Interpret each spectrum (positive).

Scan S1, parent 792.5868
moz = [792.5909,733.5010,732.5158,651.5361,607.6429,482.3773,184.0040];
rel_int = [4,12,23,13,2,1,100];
Best ion formula, uncertain: C46H83NO7P+. A better scan would help confirm this. Retention 19.5 min.

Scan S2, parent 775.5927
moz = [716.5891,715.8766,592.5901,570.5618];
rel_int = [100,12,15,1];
Best ion formula, uncertain: C42H84N2O8P+. A better scan would help confirm this. Retention 19.5 min.

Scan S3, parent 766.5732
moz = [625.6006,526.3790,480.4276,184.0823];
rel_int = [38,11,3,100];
Best ion formula, uncertain: C44H81NO7P+. A better scan would help confirm this. Retention 19.7 min.

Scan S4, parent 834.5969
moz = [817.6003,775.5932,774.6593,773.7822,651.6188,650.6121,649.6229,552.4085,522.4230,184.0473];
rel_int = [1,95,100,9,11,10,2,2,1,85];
Best ion formula, uncertain: C48H85NO8P+. A better scan would help confirm this. Some main peaks are unassigned, so the spectrum may be mixed. Retention 19.8 min.

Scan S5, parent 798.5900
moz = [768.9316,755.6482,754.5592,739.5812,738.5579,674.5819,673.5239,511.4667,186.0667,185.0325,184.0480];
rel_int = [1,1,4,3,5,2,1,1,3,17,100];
Best ion formula, uncertain: C45H83NO8P+. The selected precursor is its M+2 isotope peak. Retention 19.8 min.

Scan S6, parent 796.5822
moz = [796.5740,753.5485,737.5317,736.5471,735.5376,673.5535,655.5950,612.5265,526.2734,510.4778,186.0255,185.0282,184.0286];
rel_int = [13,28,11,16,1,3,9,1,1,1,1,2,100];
Best ion formula, uncertain: C45H83NO8P+. Retention 19.9 min.
Peaks: 184.0286 = C8H9O3P+•; 737.5317 = C42H76NO7P+•; 796.5740 = precursor

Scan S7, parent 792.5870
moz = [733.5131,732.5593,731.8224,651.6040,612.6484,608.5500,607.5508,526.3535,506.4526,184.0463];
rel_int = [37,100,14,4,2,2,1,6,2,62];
Best ion formula, uncertain: C46H83NO7P+. A better scan would help confirm this. Retention 20.0 min.

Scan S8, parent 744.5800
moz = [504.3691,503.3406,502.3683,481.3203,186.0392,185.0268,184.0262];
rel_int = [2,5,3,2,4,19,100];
Best ion formula, uncertain: C42H81NO7P+. The selected precursor is its M+2 isotope peak. Retention 20.0 min.

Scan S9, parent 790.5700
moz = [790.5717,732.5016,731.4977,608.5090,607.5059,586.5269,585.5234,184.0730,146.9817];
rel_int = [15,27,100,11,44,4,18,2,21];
C44H82NNaO7P+; most likely C44H82NO7P as [M+Na]+. No structure assigned. Estimated probability 0.73. Retention 20.0 min.
Peaks: 146.9817 = C2H5NaO4P+; 585.5234 = C39H69O3+; 731.4977 = C41H73NaO7P+ loss of C3H9N; 790.5717 = precursor

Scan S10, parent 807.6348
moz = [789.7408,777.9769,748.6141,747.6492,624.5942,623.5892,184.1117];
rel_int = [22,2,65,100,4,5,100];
Best ion formula, uncertain: C47H88N2O6P+. A better scan would help confirm this. Estimated probability 0.79. Retention 20.0 min.
Peaks: 184.1117 = C13H14N+; 748.6141 = C46H85O5P+•

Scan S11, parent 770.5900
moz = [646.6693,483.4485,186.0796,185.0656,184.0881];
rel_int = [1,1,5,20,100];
Best ion formula, uncertain: C47H80NO7+. A better scan would help confirm this. Estimated probability 0.79. Retention 20.1 min.
Peaks: 184.0881 = C13H12O+•; 185.0656 = C5H13O7+

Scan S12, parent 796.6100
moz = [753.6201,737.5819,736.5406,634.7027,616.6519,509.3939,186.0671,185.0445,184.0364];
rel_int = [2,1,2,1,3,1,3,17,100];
Best ion formula, uncertain: C46H85NO7P+. The selected precursor is its M+2 isotope peak. Estimated probability 0.52. Retention 20.2 min.

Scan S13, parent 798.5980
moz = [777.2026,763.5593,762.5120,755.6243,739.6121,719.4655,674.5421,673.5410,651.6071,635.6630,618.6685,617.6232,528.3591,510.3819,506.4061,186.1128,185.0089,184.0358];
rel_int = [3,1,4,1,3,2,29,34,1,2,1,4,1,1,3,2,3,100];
Best ion formula, uncertain: C45H85NO8P+. Retention 20.3 min.
Peaks: 184.0358 = C4H11NO5P+; 617.6232 = C42H81O2+ loss of C3H4NO6P

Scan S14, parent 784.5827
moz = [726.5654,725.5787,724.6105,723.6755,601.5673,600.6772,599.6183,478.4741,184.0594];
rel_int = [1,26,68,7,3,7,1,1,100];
Likely the lipid PC 36:3 (C44H82NO8P, [M+H]+). A better scan would help confirm this. Estimated probability 0.75. Retention 20.3 min.
Peaks: 184.0594 = C8H10NO4+

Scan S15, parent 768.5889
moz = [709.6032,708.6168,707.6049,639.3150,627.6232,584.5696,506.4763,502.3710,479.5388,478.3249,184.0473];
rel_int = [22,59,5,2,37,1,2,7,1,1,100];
Best ion formula, uncertain: C44H83NO7P+. A better scan would help confirm this. Retention 20.3 min.

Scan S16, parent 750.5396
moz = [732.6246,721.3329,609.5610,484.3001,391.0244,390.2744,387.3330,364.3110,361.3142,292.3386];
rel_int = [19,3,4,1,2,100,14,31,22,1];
Best ion formula, uncertain: C43H77NO7P+. Likely class: Glycerophospholipids. A better scan would help confirm this. Estimated probability 0.79. Retention 20.4 min.
Peaks: 390.2744 = C20H41NO4P+

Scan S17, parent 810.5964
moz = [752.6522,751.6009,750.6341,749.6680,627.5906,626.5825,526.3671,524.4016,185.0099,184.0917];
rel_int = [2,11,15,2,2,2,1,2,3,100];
Best ion formula, uncertain: C46H85NO8P+. A better scan would help confirm this. Some main peaks are unassigned, so the spectrum may be mixed. Retention 20.6 min.

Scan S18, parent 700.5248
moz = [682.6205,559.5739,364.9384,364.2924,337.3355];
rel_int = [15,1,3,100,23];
Best ion formula, uncertain: C39H75NO7P+. A better scan would help confirm this. Retention 20.6 min.

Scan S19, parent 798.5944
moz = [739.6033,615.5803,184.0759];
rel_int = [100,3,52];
Best ion formula, uncertain: C45H85NO8P+. A better scan would help confirm this. Retention 20.6 min.

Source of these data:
Organism: Homo sapiens
Acquired on: LTQ Velos ETD
Study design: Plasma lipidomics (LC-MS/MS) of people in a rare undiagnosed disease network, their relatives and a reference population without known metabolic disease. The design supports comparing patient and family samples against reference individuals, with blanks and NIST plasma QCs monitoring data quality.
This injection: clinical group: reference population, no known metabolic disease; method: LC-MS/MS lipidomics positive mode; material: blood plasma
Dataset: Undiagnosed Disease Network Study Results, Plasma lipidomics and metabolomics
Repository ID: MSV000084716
